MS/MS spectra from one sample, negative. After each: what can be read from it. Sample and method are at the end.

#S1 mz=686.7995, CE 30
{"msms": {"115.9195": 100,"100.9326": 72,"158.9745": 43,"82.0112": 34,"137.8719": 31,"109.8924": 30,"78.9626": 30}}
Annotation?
Reads as inorganic or metal-containing ion. It comes off at 428 s.

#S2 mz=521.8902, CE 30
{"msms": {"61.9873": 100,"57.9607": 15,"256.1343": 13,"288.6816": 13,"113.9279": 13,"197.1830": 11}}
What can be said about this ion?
Reads as inorganic or metal-containing ion. It comes off at 428 s.

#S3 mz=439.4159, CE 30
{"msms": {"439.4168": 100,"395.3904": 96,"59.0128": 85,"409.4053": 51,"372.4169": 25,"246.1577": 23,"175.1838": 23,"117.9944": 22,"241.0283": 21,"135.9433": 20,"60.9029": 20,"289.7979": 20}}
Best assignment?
Best ion formula, uncertain: C28H55O3-. It comes off at 429 s.

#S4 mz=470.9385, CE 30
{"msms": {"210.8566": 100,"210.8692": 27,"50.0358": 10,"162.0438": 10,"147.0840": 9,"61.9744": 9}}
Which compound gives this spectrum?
Reads as inorganic or metal-containing ion. It comes off at 429 s.

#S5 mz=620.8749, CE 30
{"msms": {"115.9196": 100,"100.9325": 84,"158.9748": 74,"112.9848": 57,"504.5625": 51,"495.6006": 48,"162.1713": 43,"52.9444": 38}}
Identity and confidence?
Reads as inorganic or metal-containing ion. It comes off at 433 s.

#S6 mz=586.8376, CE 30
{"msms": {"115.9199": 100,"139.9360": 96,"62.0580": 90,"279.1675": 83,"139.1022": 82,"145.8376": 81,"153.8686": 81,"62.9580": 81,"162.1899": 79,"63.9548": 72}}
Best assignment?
Reads as inorganic or metal-containing ion. The spectrum may be mixed. It comes off at 435 s.

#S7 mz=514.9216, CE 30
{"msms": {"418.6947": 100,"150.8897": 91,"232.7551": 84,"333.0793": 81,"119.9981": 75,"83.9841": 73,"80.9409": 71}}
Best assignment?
Reads as inorganic or metal-containing ion. It comes off at 435 s.

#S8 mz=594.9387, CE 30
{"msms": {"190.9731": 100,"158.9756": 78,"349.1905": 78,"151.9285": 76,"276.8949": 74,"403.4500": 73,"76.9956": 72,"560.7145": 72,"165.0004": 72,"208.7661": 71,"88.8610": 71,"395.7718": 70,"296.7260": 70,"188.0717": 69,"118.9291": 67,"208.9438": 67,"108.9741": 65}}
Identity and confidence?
Reads as inorganic or metal-containing ion. It comes off at 436 s.

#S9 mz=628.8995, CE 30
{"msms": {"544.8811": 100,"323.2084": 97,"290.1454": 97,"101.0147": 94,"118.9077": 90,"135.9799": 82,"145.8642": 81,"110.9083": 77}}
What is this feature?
Reads as inorganic or metal-containing ion. It comes off at 436 s.

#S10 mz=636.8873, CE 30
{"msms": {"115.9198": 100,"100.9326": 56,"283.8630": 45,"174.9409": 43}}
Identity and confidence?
Reads as inorganic or metal-containing ion. It comes off at 438 s.

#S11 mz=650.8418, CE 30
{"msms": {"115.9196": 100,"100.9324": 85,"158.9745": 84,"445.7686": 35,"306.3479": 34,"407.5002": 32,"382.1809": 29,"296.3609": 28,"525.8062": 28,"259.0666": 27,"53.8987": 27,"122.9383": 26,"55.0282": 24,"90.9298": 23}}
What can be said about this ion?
Reads as inorganic or metal-containing ion. It comes off at 442 s.

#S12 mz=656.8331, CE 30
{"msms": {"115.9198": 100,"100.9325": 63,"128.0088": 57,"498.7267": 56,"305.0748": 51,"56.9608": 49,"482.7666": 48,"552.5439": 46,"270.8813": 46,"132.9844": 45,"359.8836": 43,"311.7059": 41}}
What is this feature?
Reads as inorganic or metal-containing ion. It comes off at 443 s.

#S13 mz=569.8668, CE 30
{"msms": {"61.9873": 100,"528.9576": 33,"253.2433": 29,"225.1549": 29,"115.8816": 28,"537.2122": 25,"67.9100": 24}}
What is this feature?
Reads as inorganic or metal-containing ion. It comes off at 446 s.

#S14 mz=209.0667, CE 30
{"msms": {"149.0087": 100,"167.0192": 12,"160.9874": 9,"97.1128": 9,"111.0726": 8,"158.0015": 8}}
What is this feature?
Best ion formula, uncertain: C7H13O7-. It comes off at 448 s.
Peak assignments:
- 149.0087: C4H5O6- loss of C3H8O
- 167.0192: C4H7O7- loss of C3H6

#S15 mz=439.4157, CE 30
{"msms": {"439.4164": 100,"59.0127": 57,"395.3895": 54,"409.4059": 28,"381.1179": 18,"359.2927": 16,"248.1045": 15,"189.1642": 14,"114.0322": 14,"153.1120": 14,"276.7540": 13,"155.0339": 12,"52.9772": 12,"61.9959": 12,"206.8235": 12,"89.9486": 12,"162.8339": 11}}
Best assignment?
The ion is C28H55O3-. This scan alone may not settle the call. It comes off at 450 s.

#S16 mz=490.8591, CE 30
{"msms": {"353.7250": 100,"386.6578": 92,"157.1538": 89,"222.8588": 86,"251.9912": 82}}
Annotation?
Reads as inorganic or metal-containing ion. It comes off at 451 s.

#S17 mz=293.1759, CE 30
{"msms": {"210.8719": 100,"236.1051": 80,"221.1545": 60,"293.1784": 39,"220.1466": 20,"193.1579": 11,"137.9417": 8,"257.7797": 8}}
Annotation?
C17H25O4-; most likely C17H26O4 as [M-H]-. No structure assigned. It comes off at 451 s.
Structure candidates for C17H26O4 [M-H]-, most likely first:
- 0.05 CC(C)(C)C1=CC(O)(CCC(=O)O)C=C(C(C)(C)C)C1=O
- 0.04 CCOC(=O)C1=CC(O)(C(C)(C)C)C(=O)C(C(C)(C)C)=C1
- 0.04 CCOC(=O)c1cc(O)c(C(C)(C)C)c(C(C)(C)C)c1O (in silico)
- 0.87 something else
Peak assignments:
- 220.1466: C14H20O2-•
- 221.1545: C14H21O2- loss of C3H4O2
- 236.1051: C13H16O4-•
- 293.1784: C17H25O4- precursor

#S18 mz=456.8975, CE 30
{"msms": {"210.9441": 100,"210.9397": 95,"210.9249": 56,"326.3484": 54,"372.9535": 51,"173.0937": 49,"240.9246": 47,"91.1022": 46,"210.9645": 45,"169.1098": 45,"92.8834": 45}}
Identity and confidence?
Reads as inorganic or metal-containing ion. It comes off at 455 s.

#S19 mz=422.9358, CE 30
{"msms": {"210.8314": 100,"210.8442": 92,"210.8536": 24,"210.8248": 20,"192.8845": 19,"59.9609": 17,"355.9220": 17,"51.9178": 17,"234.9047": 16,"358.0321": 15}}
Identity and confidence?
Reads as inorganic or metal-containing ion. It comes off at 455 s.

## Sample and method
Acquired on: Thermo Q Exactive HF-X Orbitrap
Run type: pooled QC
Method: reversed phase C30, polarity switching
Sample metadata: sample source: Plasma VLDL Fraction; chromatography: Reversed phase; Thermo Accucore C30 (150 x 2.1 mm, 2.6 µm); material: Blood (plasma); sec fraction: QC Pool
Title: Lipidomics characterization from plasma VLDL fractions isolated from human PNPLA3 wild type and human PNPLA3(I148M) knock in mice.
